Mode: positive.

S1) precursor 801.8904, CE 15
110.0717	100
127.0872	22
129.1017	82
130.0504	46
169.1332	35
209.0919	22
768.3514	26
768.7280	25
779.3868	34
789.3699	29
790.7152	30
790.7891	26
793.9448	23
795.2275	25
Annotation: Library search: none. Formula: undetermined. Low-mass fragments fit 130.0504 C5H8NO3+, 127.0872 C6H11N2O+. The spectrum may be mixed. Eluted at 13.7 min.

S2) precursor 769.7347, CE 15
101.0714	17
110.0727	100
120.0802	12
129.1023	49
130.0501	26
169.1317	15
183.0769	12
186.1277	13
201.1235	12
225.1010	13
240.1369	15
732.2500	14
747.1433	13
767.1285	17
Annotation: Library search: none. Formula: undetermined. Low-mass fragments fit 130.0501 C5H8NO3+, 101.0714 C4H9N2O+. The spectrum may be mixed. Eluted at 13.8 min.

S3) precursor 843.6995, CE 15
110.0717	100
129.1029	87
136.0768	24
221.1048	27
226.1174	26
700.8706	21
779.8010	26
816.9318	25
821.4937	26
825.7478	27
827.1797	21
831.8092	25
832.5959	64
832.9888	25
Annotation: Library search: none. Formula: undetermined. Low-mass fragments fit 129.1029 C6H13N2O+, 110.0717 C5H8N3+. The spectrum may be mixed. Eluted at 13.7 min.

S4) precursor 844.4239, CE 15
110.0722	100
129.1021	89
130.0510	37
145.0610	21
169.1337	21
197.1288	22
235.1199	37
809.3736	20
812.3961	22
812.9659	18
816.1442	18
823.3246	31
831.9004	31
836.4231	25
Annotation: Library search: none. Formula: undetermined. Low-mass fragments fit 145.0610 C5H9N2O3+. The spectrum may be mixed. Eluted at 13.8 min.

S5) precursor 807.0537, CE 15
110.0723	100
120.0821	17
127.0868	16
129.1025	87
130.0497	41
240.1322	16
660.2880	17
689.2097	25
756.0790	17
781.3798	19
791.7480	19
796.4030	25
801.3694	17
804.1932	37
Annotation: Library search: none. Formula: undetermined. Low-mass fragments fit 130.0497 C5H8NO3+, 129.1025 C6H13N2O+, 127.0868 C6H11N2O+. The spectrum may be mixed. Eluted at 13.8 min.

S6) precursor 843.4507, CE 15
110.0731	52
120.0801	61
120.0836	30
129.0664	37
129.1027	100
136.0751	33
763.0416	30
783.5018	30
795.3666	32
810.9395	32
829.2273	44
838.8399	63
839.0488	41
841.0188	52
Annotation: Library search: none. Formula: undetermined. Low-mass fragments fit 129.1027 C6H13N2O+, 129.0664 C5H9N2O2+. The spectrum may be mixed. Eluted at 14.0 min.

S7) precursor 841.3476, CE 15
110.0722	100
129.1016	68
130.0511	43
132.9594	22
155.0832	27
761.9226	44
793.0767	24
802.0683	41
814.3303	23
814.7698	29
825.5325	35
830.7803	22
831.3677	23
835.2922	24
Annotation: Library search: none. Formula: undetermined. The spectrum may be mixed. Eluted at 13.7 min.

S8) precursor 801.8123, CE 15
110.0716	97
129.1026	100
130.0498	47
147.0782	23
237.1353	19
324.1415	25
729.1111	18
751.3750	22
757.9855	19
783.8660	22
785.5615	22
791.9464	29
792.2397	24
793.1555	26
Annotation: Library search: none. Formula: undetermined. Low-mass fragments fit 130.0498 C5H8NO3+, 129.1026 C6H13N2O+, 110.0716 C5H8N3+. The spectrum may be mixed. Eluted at 13.8 min.

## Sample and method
Mass spectrometer: Waters SYNAPT G2-S
